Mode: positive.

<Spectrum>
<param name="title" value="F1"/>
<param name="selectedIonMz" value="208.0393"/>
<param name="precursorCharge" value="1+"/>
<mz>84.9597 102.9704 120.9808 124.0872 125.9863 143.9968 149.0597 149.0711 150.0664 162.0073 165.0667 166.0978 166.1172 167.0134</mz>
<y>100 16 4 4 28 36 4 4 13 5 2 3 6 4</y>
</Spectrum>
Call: Reads as calcium adduct ion (CaC7H10N3O2+). (p = 0.80). Eluted at 10.8 min.

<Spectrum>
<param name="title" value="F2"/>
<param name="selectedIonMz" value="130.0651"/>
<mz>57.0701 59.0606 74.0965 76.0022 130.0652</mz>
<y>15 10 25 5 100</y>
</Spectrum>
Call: Best ion formula, uncertain: C9H8N+. Eluted at 11.0 min.

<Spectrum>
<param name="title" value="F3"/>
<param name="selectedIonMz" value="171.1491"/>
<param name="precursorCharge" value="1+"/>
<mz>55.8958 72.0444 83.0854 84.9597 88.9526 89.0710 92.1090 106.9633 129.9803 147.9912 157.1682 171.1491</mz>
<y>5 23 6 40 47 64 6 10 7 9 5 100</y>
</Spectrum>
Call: Ion C9H19N2O+, likely [M+H]+ of C9H18N2O; structure open. Eluted at 10.9 min.

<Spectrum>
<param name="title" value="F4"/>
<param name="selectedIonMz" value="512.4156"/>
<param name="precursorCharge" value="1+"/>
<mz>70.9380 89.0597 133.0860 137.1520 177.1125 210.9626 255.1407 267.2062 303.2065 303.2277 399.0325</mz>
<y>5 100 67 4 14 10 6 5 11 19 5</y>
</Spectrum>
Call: Small ions: 133.0860 C6H13O3+, 89.0597 C4H9O2+. Commonly read as 133.0860 (polyethylene glycol unit), 89.0597 (polyethylene glycol unit), though other structures fit. No formula scored well. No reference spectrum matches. Eluted at 11.0 min.

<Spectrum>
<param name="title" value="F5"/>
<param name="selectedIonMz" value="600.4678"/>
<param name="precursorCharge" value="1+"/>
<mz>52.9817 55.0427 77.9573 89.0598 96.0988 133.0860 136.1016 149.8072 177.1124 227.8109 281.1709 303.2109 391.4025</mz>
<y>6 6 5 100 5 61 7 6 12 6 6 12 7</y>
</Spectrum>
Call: Likely Polidocanol, CCCCCCCCCCCCOCCOCCOCCOCCOCCOCCOCCOCCOCCO or a close isomer (C30H62O10, [M+NH4]+). (p = 0.79). Eluted at 10.8 min.
Possible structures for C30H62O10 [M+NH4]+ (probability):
  Polidocanol, CCCCCCCCCCCCOCCOCCOCCOCCOCCOCCOCCOCCOCCO: 0.79
  not listed: 0.21
Peak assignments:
  303.2109 = C23H27+
  177.1124 = C8H17O4+
  133.0860 = C6H13O3+
  89.0598 = C4H9O2+

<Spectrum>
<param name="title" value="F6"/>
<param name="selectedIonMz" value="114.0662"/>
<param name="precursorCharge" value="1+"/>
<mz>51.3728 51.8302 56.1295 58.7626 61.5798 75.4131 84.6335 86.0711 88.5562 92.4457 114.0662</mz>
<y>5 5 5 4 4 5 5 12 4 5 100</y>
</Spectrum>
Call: The ion is C4H8N3O+. A better scan would help confirm this. Eluted at 10.7 min.

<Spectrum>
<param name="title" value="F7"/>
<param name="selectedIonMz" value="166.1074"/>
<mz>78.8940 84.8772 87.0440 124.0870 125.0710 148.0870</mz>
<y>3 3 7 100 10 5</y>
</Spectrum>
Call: Small ions: 124.0870 C6H10N3+. No formula scored well. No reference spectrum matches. Eluted at 10.7 min.

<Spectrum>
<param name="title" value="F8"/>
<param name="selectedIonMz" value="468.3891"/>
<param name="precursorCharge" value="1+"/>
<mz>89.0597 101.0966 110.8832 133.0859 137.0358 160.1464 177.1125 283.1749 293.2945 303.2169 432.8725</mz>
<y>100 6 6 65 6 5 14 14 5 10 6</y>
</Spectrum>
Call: Ion C24H54NO7+, likely [M+NH4]+ of C24H50O7; structure open. (p = 0.87). Eluted at 10.7 min.
Possible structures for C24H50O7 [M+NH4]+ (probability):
  Hexaethylene glycol monododecyl ether, CCCCCCCCCCCCOCCOCCOCCOCCOCCOCCO: 0.09
  CCCCCCCCCCC(C)OCCOCCOCCOCCOCCOCCO (in silico): 0.05
  CCCCCCCC(CCCC)OCCOCCOCCOCCOCCOCCO: 0.04
  not listed: 0.82
Peak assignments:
  283.1749 = C12H27O7+
  101.0966 = C6H13O+

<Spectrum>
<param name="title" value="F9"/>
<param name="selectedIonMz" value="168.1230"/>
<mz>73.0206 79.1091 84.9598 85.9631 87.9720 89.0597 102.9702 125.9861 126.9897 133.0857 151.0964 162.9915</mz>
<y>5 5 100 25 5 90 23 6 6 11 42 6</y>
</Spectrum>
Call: The ion is C6H18NO4+. Much of the strong signal is not assigned to this ion. Eluted at 10.8 min.

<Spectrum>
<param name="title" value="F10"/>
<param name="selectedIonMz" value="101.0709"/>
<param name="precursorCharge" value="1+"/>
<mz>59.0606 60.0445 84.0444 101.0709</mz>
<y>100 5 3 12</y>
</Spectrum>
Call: Ion C4H9N2O+, likely [M+H]+ of C4H8N2O; structure open. (p = 0.73). Eluted at 10.8 min.
Peak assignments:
  101.0709 = C4H9N2O+ precursor
  60.0445 = C2H6NO+ loss of C2H3N
  59.0606 = C2H7N2+ loss of C2H2O

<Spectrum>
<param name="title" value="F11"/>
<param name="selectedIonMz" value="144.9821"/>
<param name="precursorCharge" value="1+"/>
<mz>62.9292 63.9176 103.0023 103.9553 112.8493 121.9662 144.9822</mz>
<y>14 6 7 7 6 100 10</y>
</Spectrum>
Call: Reads as inorganic or metal-containing ion. (p = 0.80). Eluted at 10.6 min.

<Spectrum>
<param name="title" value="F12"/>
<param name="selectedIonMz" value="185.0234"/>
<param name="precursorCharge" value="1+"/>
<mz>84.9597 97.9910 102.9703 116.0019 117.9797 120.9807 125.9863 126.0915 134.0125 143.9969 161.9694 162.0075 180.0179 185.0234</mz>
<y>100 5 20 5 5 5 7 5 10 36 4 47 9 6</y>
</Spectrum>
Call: Reads as calcium adduct ion (CaC5H9N2O3+). (p = 0.93). Eluted at 10.6 min.

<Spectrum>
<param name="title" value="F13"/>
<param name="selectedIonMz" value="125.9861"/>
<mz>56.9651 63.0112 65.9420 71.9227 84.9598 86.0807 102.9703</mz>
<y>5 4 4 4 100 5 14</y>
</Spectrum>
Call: Reads as calcium adduct ion (CaC3H4NO2+). (p = 0.65). Eluted at 10.7 min.

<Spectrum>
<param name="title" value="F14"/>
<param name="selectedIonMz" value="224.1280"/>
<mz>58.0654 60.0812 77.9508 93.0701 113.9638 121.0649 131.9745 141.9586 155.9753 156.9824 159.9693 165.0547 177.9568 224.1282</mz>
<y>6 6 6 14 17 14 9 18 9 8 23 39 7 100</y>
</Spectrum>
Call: The ion is C12H18NO3+. Eluted at 10.6 min.

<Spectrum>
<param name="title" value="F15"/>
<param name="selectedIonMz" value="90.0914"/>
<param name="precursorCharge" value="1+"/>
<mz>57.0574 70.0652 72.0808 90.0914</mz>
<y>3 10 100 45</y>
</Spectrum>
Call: [M+H]+ of C4H11NO; a weak lead is Dimethylethanolamine, CN(C)CCO or something close to it. (p = 0.52). Eluted at 10.7 min.
Possible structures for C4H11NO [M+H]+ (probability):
  Dimethylethanolamine, CN(C)CCO: 0.45
  not listed: 0.55
Peak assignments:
  90.0914 = C4H12NO+ precursor
  72.0808 = C4H10N+ loss of H2O

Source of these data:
Source: Komagataella phaffii
Instrument: Q Exactive HF
Carbon isotope: 12C (unlabelled)
Method: HILIC BEH Amide, positive mode, ddMS2, Q Exactive HF
Project: Komagataella phaffii metabolites BEH Amide 10mM HCOONH4 15min
